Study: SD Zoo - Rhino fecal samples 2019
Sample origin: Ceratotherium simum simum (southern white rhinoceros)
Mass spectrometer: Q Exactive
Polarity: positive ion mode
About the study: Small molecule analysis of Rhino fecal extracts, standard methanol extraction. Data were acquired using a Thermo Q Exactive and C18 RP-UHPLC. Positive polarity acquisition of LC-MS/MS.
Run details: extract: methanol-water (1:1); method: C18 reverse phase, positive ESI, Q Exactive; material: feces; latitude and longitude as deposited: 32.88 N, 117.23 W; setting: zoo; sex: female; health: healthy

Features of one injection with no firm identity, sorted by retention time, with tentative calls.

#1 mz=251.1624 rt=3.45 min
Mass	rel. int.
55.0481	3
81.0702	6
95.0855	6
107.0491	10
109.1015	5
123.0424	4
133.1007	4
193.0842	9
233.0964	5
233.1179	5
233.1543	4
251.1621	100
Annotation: Ion formula probably C13H24NaO3+. This scan alone may not settle the call.
Peak formulas, by exact mass: 81.0702 C6H9+ (loss of C7H15NaO3); 95.0855 C7H11+ (loss of C6H13NaO3); 107.0491 C7H7O+ (loss of C6H17NaO2); 109.1015 C8H13+ (loss of C5H11NaO3); 123.0424 C5H8NaO2+ (loss of C8H16O); 133.1007 C10H13+ (loss of C3H11NaO3); 193.0842 C9H14NaO3+ (loss of C4H10); 251.1621 precursor
Possible structures for C13H24O3 [M+Na]+ (probability): menthyl lactate, CC1CCC(C(C)C)C(OC(=O)C(C)O)C1, p=26%; CC1CCC(C(C)C)C2(C1)OCC(CO)O2, p=6%; 3-[(2E)-3,7-dimethylocta-2,6-dienoxy]propane-1,2-diol, CC(C)=CCCC(C)=CCOCC(O)CO, p=4%; none of these, p=64%

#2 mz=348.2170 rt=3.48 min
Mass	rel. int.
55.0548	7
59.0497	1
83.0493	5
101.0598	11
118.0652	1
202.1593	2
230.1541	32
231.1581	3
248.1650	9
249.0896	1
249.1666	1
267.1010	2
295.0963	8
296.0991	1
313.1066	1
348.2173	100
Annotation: Ion formula probably C20H30NO4+.
Peak formulas, by exact mass: 55.0548 C4H7+; 59.0497 C3H7O+; 83.0493 C5H7O+; 101.0598 C5H9O2+; 202.1593 C14H20N+ (loss of C6H10O4); 230.1541 C15H20NO+ (loss of C5H10O3); 248.1650 C15H22NO2+ (loss of C5H8O2); 348.2173 precursor
Possible structures for C20H30NO4 [M]+ (probability): O=C(O)CCCCCCCC=Cc1cccc[n+]1CCCCC(=O)O (in silico), p=13%; O=C(O)CCCCCCCC=Cc1ccc[n+](CCCCC(=O)O)c1 (in silico), p=4%; none of these, p=83%

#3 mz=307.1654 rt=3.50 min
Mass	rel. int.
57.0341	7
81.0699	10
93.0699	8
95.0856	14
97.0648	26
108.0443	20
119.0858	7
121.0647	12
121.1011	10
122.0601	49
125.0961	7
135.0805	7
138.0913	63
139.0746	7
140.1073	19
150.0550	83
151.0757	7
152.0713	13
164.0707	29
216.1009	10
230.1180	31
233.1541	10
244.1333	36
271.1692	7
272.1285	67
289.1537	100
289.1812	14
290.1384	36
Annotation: The ion is C16H23N2O4+.
Peak formulas, by exact mass: 57.0341 C3H5O+; 81.0699 C6H9+; 93.0699 C7H9+; 95.0856 C7H11+; 97.0648 C6H9O+; 108.0443 C6H6NO+ (loss of C10H17NO3); 119.0858 C9H11+ (loss of C7H12N2O4); 121.0647 C8H9O+ (loss of C8H14N2O3); 121.1011 C9H13+ (loss of C7H10N2O4); 122.0601 C7H8NO+ (loss of C9H15NO3); 125.0961 C8H13O+ (loss of C8H10N2O3); 135.0805 C9H11O+ (loss of C7H12N2O3); 138.0913 C8H12NO+ (loss of C8H11NO3); 139.0746 C8H11O2+ (loss of C8H12N2O2); 140.1073 C8H14NO+ (loss of C8H9NO3); 150.0550 C8H8NO2+ (loss of C8H15NO2); 151.0757 C9H11O2+ (loss of C7H12N2O2); 152.0713 C8H10NO2+ (loss of C8H13NO2); 164.0707 C9H10NO2+ (loss of C7H13NO2); 230.1180 C14H16NO2+ (loss of C2H7NO2); 233.1541 C15H21O2+ (loss of CH2N2O2); 244.1333 C15H18NO2+ (loss of CH5NO2); 272.1285 C16H18NO3+ (loss of H2O + NH3); 290.1384 C16H20NO4+ (loss of NH3)

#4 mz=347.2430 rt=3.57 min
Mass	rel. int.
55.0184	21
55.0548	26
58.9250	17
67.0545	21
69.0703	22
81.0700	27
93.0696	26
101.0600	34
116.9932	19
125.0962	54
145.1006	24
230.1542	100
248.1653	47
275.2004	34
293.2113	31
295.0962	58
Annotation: Ion formula probably C18H35O6+.
Peak formulas, by exact mass: 55.0184 C3H3O+; 55.0548 C4H7+; 67.0545 C5H7+; 69.0703 C5H9+; 81.0700 C6H9+; 93.0696 C7H9+; 101.0600 C5H9O2+; 125.0962 C8H13O+; 145.1006 C11H13+; 275.2004 C18H27O2+ (loss of H8O4); 293.2113 C18H29O3+ (loss of 3 H2O)

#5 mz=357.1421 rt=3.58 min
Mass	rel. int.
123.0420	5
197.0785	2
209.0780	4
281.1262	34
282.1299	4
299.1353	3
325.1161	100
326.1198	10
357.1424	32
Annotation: Likely formula C17H22N2O5 ([M+Na]+, ion C17H22N2NaO5+). Class: Carboxylic acids and derivatives.
Peak formulas, by exact mass: 123.0420 C5H8NaO2+; 281.1262 C15H18N2NaO2+ (loss of C2H4O3); 325.1161 C16H18N2NaO4+ (loss of CH4O); 357.1424 precursor

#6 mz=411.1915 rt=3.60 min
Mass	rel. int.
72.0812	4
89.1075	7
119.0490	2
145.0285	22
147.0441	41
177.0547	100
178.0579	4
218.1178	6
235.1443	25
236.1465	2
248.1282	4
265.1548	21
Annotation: Likely COc1cc(C=CC(=O)NCCCCNC(=O)C=Cc2ccc(O)cc2)ccc1O (C23H26N2O5, [M+H]+). Class: Cinnamic acids and derivatives.
Peak formulas, by exact mass: 72.0812 C4H10N+; 89.1075 C4H13N2+; 145.0285 C9H5O2+; 147.0441 C9H7O2+ coumaroyl acylium; 177.0547 C10H9O3+ feruloyl acylium; 218.1178 C13H16NO2+ (loss of C10H11NO3); 235.1443 C13H19N2O2+ (loss of C10H8O3); 248.1282 C14H18NO3+ (loss of C9H9NO2); 265.1548 C14H21N2O3+ (loss of C9H6O2)
Possible structures for C23H26N2O5 [M+H]+ (probability): COc1cc(C=CC(=O)NCCCCNC(=O)C=Cc2ccc(O)cc2)ccc1O, p=73%; Coumaroyl feruloylputrescine, COc1cc(C=CC(=O)N(CCCCN)C(=O)C=Cc2ccc(O)cc2)ccc1O, p=4%; none of these, p=23%

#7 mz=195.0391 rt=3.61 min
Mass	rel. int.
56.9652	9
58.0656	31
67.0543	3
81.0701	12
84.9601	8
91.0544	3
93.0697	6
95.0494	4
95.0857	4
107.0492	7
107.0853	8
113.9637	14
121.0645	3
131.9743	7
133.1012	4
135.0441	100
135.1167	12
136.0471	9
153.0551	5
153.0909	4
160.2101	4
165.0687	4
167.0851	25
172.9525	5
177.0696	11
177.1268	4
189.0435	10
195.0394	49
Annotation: No confident formula. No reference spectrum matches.

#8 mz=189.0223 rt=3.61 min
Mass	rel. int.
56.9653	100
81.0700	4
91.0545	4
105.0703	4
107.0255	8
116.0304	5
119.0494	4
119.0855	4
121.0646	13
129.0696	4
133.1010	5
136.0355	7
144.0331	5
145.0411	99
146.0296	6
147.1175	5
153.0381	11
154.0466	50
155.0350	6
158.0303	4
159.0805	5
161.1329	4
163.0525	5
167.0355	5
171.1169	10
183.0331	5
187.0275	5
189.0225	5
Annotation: No confident formula. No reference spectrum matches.

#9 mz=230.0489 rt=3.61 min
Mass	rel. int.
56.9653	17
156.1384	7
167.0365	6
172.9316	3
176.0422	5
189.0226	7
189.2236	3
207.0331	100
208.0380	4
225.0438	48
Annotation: Reads as siloxane background ion.

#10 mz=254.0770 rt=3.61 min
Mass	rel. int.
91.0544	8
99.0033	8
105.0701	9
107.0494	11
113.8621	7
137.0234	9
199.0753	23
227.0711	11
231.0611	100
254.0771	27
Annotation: No confident formula. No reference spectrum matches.

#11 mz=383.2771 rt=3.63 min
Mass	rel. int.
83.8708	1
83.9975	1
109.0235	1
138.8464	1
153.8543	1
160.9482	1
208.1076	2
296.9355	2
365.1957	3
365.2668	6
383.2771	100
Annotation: Ion formula probably C20H40NaO5+. This scan alone may not settle the call.

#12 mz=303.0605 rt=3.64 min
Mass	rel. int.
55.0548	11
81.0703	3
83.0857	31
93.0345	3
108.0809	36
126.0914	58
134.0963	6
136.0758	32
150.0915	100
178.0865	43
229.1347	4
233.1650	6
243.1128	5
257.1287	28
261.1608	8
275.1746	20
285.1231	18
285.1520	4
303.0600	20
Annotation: By mass alone: 136.0758 C8H10NO+, 108.0809 C7H10N+, 83.0857 C6H11+. Often a marker: 136.0758 (tyrosine immonium); isomers are possible. Candidate ion formulas, none certain: C15H12FN2O2S+ (62% of fragment height). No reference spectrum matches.

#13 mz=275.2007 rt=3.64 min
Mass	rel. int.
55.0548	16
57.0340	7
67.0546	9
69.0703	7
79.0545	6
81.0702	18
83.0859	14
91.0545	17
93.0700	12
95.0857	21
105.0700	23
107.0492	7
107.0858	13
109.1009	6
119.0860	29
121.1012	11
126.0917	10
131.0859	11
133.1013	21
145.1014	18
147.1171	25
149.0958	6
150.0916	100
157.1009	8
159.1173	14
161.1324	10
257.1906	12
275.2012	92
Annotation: The ion is C18H27O2+.
Peak formulas, by exact mass: 55.0548 C4H7+; 57.0340 C3H5O+; 67.0546 C5H7+; 69.0703 C5H9+; 79.0545 C6H7+ (loss of C12H20O2); 81.0702 C6H9+ (loss of C12H18O2); 83.0859 C6H11+ (loss of C12H16O2); 91.0545 C7H7+ (loss of C11H20O2); 93.0700 C7H9+ (loss of C11H18O2); 95.0857 C7H11+ (loss of C11H16O2); 105.0700 C8H9+ (loss of C10H18O2); 107.0492 C7H7O+ (loss of C11H20O); 107.0858 C8H11+ (loss of C10H16O2); 109.1009 C8H13+ (loss of C10H14O2); 119.0860 C9H11+ (loss of C9H16O2); 121.1012 C9H13+ (loss of C9H14O2); 131.0859 C10H11+ (loss of C8H16O2); 133.1013 C10H13+ (loss of C8H14O2); 145.1014 C11H13+ (loss of C7H14O2); 147.1171 C11H15+ (loss of C7H12O2); 149.0958 C10H13O+ (loss of C8H14O); 157.1009 C12H13+ (loss of C6H14O2); 159.1173 C12H15+ (loss of C6H12O2); 161.1324 C12H17+ (loss of C6H10O2); 257.1906 C18H25O+ (loss of H2O); 275.2012 precursor

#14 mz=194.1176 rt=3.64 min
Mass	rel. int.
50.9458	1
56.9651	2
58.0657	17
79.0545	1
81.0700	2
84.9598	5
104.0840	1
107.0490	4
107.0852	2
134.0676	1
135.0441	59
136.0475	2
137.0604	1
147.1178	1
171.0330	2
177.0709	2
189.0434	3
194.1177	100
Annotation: [M]+ of C11H16NO2; best candidate, uncertain: (4-carboxyphenyl)methyl-trimethylazanium, C[N+](C)(C)Cc1ccc(C(=O)O)cc1.
Peak formulas, by exact mass: 58.0657 C3H8N+ (loss of C8H8O2); 107.0490 C7H7O+ (loss of C4H9NO); 135.0441 C8H7O2+ (loss of C3H9N); 194.1177 precursor
Possible structures for C11H16NO2 [M]+ (probability): (4-carboxyphenyl)methyl-trimethylazanium, C[N+](C)(C)Cc1ccc(C(=O)O)cc1, p=56%; (3-carboxyphenyl)methyl-trimethylazanium, C[N+](C)(C)Cc1cccc(C(=O)O)c1, p=6%; none of these, p=38%

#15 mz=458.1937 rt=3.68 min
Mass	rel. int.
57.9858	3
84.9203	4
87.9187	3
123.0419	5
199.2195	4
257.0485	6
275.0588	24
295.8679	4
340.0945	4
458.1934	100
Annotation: Ion formula probably C26H27F3NO3+.

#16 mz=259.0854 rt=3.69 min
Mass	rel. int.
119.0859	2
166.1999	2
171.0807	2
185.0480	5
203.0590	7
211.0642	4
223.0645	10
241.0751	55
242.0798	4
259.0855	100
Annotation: Reads as metal adduct ion.

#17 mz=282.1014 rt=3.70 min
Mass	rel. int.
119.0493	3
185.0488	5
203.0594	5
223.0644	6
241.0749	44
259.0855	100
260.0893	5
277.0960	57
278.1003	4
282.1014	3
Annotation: Reads as metal adduct ion.

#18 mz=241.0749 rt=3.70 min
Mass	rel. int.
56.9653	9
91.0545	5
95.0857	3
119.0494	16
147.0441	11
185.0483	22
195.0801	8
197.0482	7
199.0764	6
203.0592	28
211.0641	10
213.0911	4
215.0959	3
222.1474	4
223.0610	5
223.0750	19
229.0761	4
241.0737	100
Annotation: Precursor loses CH2O to 211.0641. By mass alone: 95.0857 C7H11+, 91.0545 C7H7+. Often a marker: 91.0545 (benzyl or tropylium); isomers are possible. No confident formula. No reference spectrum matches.

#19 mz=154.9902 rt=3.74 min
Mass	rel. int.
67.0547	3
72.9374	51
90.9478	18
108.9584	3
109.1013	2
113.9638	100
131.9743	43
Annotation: Reads as inorganic or metal-containing ion.
